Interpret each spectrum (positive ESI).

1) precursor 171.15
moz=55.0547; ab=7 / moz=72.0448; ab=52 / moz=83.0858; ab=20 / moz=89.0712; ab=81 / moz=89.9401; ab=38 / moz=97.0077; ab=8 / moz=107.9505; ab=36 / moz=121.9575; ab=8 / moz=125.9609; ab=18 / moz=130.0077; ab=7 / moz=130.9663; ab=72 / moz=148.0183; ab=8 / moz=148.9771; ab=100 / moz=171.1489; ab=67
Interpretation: By mass alone: 89.0712 C3H9N2O+, 83.0858 C6H11+, 72.0448 C3H6NO+, 55.0547 C4H7+. Elutes at 279 s.

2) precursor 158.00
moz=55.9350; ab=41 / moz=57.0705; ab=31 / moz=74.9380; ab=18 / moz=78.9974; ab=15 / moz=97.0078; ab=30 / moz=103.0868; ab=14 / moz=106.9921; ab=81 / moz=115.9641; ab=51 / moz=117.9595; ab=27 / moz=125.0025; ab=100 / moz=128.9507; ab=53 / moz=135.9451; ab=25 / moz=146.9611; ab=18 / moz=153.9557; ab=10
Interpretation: Reads as inorganic or metal-containing ion. Elutes at 271 s.

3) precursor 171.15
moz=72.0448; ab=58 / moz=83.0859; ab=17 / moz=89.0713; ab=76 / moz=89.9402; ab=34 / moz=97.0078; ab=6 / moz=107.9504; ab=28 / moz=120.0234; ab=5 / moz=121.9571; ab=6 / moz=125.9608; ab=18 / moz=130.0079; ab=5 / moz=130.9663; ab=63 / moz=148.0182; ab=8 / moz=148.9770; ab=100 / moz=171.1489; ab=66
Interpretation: By mass alone: 89.0713 C3H9N2O+, 83.0859 C6H11+, 72.0448 C3H6NO+. Elutes at 275 s.

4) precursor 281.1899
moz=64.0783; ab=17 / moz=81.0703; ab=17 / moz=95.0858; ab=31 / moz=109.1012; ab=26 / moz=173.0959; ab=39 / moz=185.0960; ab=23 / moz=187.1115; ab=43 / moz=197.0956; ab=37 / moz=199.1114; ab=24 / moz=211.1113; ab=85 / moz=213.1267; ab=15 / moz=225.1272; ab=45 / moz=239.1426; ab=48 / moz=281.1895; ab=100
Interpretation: By mass alone: 109.1012 C8H13+, 95.0858 C7H11+, 81.0703 C6H9+. Elutes at 281 s.

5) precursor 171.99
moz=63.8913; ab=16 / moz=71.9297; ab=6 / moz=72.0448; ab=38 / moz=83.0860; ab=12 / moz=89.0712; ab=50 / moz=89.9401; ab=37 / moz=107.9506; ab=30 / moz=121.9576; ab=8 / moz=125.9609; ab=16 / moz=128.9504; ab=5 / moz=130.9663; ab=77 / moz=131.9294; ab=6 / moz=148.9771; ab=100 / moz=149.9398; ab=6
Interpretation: Reads as inorganic or metal-containing ion. Elutes at 279 s.

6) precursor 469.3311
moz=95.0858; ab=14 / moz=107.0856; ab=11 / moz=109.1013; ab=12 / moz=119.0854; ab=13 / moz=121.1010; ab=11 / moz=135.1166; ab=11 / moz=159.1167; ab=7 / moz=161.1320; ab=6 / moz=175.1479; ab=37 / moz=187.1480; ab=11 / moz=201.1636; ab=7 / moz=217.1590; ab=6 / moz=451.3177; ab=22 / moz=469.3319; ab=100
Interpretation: By mass alone: 159.1167 C12H15+, 135.1166 C10H15+, 119.0854 C9H11+, 109.1013 C8H13+, 107.0856 C8H11+, 95.0858 C7H11+. Elutes at 282 s.

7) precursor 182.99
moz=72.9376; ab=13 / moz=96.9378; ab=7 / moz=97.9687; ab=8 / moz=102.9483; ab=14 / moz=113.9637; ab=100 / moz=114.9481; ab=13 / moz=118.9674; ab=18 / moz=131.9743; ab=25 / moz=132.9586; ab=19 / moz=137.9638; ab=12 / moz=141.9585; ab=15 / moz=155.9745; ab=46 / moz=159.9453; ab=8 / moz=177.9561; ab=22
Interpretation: Reads as inorganic or metal-containing ion. Elutes at 276 s.

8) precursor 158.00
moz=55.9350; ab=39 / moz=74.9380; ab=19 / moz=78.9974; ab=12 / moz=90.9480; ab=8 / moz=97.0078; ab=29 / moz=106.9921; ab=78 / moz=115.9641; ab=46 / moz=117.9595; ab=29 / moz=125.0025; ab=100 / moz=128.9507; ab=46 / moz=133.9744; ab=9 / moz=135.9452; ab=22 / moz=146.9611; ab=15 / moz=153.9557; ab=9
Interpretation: Reads as inorganic or metal-containing ion. Elutes at 282 s.

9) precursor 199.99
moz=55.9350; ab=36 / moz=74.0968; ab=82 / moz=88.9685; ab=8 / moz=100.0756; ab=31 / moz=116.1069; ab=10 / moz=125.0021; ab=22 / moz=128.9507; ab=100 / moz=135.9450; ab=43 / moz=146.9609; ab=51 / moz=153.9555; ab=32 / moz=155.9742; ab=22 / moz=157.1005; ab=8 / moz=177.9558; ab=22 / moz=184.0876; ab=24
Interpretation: Likely iron adduct ion: FeC4H13O3Cl+. Elutes at 274 s.

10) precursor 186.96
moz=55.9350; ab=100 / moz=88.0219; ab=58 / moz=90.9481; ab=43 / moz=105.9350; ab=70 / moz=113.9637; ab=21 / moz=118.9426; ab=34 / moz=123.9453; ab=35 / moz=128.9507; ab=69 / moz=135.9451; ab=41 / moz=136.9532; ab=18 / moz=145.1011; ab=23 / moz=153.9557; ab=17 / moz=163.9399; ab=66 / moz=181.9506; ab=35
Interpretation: Reads as inorganic or metal-containing ion. Elutes at 274 s.

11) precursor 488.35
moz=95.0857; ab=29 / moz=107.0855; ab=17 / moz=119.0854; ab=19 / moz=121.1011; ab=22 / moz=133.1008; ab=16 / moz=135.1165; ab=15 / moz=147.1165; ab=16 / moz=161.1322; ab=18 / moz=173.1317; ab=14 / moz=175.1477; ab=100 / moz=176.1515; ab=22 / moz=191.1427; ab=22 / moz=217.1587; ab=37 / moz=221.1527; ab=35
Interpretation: By mass alone: 161.1322 C12H17+, 147.1165 C11H15+, 135.1165 C10H15+, 119.0854 C9H11+, 107.0855 C8H11+, 95.0857 C7H11+. Elutes at 280 s.

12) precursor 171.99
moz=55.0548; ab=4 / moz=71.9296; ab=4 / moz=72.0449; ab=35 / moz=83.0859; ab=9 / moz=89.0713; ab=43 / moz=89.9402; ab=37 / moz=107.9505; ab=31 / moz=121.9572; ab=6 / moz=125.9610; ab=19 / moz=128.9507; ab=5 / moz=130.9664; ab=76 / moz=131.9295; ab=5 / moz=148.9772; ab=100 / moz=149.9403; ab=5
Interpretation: Reads as inorganic or metal-containing ion. Elutes at 271 s.

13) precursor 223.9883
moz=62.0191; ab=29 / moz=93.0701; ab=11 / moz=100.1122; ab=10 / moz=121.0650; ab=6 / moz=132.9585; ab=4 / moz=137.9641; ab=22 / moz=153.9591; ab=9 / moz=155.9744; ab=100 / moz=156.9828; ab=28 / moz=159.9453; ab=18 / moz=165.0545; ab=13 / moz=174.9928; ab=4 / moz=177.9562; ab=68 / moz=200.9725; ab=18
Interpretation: Reads as inorganic or metal-containing ion. Elutes at 275 s.

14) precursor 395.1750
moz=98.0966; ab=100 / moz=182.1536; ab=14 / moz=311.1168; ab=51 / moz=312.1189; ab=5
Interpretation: By mass alone: 98.0966 C6H12N+. Elutes at 277 s.

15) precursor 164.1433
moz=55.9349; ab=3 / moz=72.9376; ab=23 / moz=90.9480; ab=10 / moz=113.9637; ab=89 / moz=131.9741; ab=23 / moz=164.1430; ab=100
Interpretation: Reads as inorganic or metal-containing ion. Elutes at 276 s.

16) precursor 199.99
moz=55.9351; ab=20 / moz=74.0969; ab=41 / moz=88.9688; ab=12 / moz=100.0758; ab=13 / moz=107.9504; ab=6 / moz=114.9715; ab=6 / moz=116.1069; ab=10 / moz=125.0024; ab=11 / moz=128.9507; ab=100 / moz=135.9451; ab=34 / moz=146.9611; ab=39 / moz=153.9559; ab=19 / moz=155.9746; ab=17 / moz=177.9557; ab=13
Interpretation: Likely iron adduct ion: FeC4H13O3Cl+. Elutes at 282 s.

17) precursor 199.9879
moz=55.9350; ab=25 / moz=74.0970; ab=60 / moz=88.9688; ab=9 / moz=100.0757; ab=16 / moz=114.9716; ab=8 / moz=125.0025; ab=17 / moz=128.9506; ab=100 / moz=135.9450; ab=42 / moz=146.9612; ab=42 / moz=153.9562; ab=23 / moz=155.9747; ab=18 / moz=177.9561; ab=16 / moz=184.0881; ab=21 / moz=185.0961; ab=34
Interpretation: Likely iron adduct ion: FeC5H8N2O3+. Elutes at 278 s.

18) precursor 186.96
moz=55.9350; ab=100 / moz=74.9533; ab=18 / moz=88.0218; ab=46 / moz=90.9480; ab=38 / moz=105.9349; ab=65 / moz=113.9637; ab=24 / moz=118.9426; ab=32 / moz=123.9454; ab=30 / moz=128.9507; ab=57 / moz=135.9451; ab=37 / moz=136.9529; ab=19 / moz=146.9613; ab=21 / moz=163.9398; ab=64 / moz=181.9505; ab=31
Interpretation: Reads as inorganic or metal-containing ion. Elutes at 278 s.

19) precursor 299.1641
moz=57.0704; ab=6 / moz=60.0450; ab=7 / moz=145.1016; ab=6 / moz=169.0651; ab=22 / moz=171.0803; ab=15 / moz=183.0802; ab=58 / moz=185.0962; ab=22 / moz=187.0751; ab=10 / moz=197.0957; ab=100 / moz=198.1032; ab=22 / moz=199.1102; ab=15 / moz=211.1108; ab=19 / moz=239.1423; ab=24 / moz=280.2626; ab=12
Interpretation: By mass alone: 145.1016 C11H13+, 60.0450 C2H6NO+, 57.0704 C4H9+. Elutes at 273 s.

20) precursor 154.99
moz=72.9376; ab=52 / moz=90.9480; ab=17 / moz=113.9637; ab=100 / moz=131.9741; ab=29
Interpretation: Reads as inorganic or metal-containing ion. Elutes at 281 s.

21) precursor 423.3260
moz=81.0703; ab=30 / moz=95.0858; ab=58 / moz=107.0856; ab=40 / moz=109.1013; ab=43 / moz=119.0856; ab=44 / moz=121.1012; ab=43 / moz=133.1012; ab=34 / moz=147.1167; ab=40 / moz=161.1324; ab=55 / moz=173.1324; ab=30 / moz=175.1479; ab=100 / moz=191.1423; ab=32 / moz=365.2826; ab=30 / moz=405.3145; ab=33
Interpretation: By mass alone: 173.1324 C13H17+, 161.1324 C12H17+, 147.1167 C11H15+, 133.1012 C10H13+, 119.0856 C9H11+, 109.1013 C8H13+, 107.0856 C8H11+, 95.0858 C7H11+, 81.0703 C6H9+. Elutes at 279 s.

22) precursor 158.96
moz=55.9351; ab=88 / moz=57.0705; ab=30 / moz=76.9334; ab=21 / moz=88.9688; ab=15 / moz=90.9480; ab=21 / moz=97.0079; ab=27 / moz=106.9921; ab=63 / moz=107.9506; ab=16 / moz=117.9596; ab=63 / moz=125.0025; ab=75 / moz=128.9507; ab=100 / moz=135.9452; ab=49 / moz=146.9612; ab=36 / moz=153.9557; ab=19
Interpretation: Reads as inorganic or metal-containing ion. Elutes at 273 s.

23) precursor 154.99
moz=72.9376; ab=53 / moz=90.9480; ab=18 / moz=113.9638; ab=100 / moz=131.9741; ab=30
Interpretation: Reads as inorganic or metal-containing ion. Elutes at 274 s.

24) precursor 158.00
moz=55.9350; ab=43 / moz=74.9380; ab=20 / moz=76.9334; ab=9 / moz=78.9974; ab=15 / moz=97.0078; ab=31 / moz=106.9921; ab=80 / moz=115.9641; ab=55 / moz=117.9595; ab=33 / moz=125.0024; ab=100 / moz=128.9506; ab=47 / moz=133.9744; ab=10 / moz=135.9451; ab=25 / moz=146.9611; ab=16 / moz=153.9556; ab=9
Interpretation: Reads as inorganic or metal-containing ion. Elutes at 275 s.

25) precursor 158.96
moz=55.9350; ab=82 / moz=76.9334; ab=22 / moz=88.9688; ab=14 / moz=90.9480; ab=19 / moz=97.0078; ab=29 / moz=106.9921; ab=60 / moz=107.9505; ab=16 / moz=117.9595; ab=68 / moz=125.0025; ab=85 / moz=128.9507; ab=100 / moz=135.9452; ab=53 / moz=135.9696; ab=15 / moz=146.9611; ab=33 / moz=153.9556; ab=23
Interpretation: Reads as inorganic or metal-containing ion. Elutes at 277 s.

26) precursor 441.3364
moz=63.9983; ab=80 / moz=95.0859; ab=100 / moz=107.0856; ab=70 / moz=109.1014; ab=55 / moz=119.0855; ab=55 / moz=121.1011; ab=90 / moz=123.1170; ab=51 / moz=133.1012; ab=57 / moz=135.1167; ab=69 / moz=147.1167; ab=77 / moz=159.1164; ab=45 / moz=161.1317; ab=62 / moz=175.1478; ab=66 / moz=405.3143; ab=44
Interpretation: By mass alone: 147.1167 C11H15+, 135.1167 C10H15+, 133.1012 C10H13+, 123.1170 C9H15+, 119.0855 C9H11+, 109.1014 C8H13+, 107.0856 C8H11+, 95.0859 C7H11+. Elutes at 279 s.

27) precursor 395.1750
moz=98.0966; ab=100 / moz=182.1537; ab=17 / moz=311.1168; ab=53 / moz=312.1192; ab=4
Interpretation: By mass alone: 98.0966 C6H12N+. Elutes at 281 s.

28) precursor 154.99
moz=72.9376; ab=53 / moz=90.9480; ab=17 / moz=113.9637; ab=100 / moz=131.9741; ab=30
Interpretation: Reads as inorganic or metal-containing ion. Elutes at 278 s.

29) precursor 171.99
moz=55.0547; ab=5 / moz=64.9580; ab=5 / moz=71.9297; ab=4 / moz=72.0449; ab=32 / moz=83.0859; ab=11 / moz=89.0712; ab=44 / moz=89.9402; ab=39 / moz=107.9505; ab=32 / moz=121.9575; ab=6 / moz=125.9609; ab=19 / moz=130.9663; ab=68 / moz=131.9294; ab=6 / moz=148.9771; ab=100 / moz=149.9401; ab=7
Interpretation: Reads as inorganic or metal-containing ion. Elutes at 275 s.

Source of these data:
Sample origin: Euphorbiaceae
MS platform: Q-Exactive Plus
Preparation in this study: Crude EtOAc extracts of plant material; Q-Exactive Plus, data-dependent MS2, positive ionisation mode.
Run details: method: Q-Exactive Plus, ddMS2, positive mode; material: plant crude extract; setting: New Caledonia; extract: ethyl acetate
Project: New Caledonian Euphorbiaceae part1
